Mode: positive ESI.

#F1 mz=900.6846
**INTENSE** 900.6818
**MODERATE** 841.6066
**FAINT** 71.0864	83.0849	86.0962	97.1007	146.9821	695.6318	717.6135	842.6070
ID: Probably PC O-44:5, C52H96NO7P, as [M+Na]+. This ion alone may not settle the call.

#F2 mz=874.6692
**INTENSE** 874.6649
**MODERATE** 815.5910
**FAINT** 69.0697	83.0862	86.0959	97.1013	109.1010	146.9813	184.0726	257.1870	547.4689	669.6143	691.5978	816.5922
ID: Mass differences fit C3H9N to 815.5910. Low-mass fragments fit 97.1013 C7H13+, 86.0959 C5H12N+, 83.0862 C6H11+.

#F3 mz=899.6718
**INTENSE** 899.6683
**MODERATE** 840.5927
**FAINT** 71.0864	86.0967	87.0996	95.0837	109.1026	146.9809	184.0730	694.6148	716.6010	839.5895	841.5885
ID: Mass differences fit C3H9N to 840.5927. Low-mass fragments fit 86.0967 C5H12N+, 71.0864 C5H11+.

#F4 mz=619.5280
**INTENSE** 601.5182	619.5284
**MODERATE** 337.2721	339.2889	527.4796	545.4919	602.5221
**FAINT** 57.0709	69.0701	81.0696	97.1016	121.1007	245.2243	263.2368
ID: Assigned ions: 601.5182 C39H69O4+, 527.4796 C36H63O2+, 339.2889 C21H39O3+. Ion C39H71O5+, likely [M+H]+ of C39H70O5; structure open.

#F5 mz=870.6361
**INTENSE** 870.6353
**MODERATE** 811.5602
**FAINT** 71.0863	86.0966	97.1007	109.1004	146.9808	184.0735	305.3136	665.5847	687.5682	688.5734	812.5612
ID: Probably PC O-42:6, C50H90NO7P, as [M+Na]+. This ion alone may not settle the call.

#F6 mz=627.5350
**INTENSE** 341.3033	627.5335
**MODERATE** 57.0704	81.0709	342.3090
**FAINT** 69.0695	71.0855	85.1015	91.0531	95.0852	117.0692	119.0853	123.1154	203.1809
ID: Ranked ion formulas (unconfirmed): C41H71O4+, score 0.54. Top candidate: [M+H]+ of C41H70O4. Assuming C41H71O4+: peaks explained: 341.3033 C21H41O3+, 91.0531 C7H7+, 85.1015 C6H13+, 81.0709 C6H9+, 69.0695 C5H9+, 57.0704 C4H9+.

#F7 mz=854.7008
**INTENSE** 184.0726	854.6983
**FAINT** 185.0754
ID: Ion C50H97NO7P+, likely [M+H]+ of C50H96NO7P; structure open. Class: Glycerophospholipids.

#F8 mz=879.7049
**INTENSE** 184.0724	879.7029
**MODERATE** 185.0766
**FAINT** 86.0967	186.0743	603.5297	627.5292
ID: Probably PC O-44:5, C52H96NO7P, as [M+H]+. What was isolated is the M+1 isotope of that ion.

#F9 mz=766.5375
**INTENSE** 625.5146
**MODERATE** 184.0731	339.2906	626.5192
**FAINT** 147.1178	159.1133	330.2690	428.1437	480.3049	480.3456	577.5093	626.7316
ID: Assigned ions: 428.1437 C19H27NO8P+, 339.2906 C21H39O3+, 184.0731 C5H15NO4P+. The ion is C43H77NO8P+.

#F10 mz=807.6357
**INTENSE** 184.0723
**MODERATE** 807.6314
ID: A weak lead: SM 42:5;O2, C47H87N2O6P, [M+H]+.

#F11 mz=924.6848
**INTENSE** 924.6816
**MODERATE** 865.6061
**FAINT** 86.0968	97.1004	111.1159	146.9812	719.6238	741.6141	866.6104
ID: Mass differences fit C3H9N to 865.6061. Low-mass fragments fit 86.0968 C5H12N+. Often a marker: 86.0968 (leucine or isoleucine immonium); isomers are possible.

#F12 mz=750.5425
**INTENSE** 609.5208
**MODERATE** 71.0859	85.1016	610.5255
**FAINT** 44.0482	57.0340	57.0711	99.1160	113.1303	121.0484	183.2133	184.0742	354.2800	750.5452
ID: Main product ions: 85.1016 C6H13+, 71.0859 C5H11+. The ion is C43H77NO7P+.

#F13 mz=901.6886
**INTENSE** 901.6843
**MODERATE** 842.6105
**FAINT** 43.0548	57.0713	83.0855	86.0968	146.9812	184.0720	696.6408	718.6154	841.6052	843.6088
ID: Probably PC O-44:5, C52H96NO7P, as [M+Na]+. What was isolated is the M+1 isotope of that ion.

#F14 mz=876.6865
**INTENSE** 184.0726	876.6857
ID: Ion C52H95NO7P+, likely [M+H]+ of C52H94NO7P; structure open.

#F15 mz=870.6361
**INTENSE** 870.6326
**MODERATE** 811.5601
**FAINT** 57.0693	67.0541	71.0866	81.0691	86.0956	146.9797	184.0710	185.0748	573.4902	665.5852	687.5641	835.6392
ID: Probably PC O-42:6, C50H90NO7P, as [M+Na]+. This ion alone may not settle the call.

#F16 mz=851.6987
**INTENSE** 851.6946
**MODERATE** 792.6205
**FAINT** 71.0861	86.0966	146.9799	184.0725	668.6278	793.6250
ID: Mass differences fit C3H9N to 792.6205. Low-mass fragments fit 86.0966 C5H12N+.

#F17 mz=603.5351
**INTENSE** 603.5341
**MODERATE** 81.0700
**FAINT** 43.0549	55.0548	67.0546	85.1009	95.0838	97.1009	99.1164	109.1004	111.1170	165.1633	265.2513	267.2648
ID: Peaks explained: 109.1004 C8H13+, 97.1009 C7H13+, 95.0838 C7H11+, 85.1009 C6H13+, 81.0700 C6H9+, 67.0546 C5H7+. Tentative composition C39H71O4+.

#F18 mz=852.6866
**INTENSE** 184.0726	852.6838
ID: Ion C50H95NO7P+, likely [M+H]+ of C50H94NO7P; structure open.

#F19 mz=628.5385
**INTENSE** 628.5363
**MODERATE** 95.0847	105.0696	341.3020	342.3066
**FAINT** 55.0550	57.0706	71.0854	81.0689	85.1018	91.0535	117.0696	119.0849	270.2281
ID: Low-mass fragments fit 117.0696 C9H9+, 85.1018 C6H13+, 71.0854 C5H11+, 57.0706 C4H9+, 55.0550 C4H7+.

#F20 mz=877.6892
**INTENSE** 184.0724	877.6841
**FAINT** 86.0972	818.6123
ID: Tentative composition C50H96NNaO7P+. What was isolated is the M+1 isotope of that ion.

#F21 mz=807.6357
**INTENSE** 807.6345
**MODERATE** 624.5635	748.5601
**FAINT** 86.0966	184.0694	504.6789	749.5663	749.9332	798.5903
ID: Assigned ions: 748.5601 C42H80NNaO6P+, 86.0966 C5H12N+. Ion C45H89N2NaO6P+, likely [M+Na]+ of C45H89N2O6P; structure open.

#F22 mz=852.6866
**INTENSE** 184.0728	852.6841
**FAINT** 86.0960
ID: Ion C50H95NO7P+, likely [M+H]+ of C50H94NO7P; structure open.

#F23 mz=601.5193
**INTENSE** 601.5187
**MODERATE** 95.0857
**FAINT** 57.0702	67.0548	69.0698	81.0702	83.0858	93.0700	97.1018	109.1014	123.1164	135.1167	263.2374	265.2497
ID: Fragment formulas: 263.2374 C18H31O+, 123.1164 C9H15+, 95.0857 C7H11+, 81.0702 C6H9+, 69.0698 C5H9+, 67.0548 C5H7+. Ion C39H69O4+, likely [M+H-H2O]+ of C39H70O5; structure open. Class: Glycerolipids.

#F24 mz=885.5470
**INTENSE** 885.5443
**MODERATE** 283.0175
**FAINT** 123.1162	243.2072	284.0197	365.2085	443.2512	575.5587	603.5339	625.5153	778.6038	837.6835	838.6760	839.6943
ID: Ion C45H83NaO13P+, likely [M+Na]+ of C45H83O13P; structure open.

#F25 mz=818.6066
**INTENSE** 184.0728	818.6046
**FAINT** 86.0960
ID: Ion C48H85NO7P+, likely [M+H]+ of C48H84NO7P; structure open. Class: Glycerophospholipids.

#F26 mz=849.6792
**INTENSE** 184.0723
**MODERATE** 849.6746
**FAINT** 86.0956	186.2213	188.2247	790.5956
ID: Tentative composition C48H95N2NaO6P+.

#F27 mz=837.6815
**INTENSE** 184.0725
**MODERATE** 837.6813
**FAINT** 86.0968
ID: Ion C49H94N2O6P+, likely [M+H]+ of C49H93N2O6P; structure open.

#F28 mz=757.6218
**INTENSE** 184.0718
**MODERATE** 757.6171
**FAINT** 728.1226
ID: Ion C43H86N2O6P+, likely [M+H]+ of C43H85N2O6P; structure open. Class: Sphingolipids.

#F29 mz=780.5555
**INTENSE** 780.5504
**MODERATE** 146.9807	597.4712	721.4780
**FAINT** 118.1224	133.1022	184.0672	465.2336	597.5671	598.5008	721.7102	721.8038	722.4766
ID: A weak lead: PC 34:2, C42H80NO8P, [M+Na]+. A better scan would help confirm this.

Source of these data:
Sample origin: Homo sapiens
Instrument: 6545 Q-TOF LC/MS
Study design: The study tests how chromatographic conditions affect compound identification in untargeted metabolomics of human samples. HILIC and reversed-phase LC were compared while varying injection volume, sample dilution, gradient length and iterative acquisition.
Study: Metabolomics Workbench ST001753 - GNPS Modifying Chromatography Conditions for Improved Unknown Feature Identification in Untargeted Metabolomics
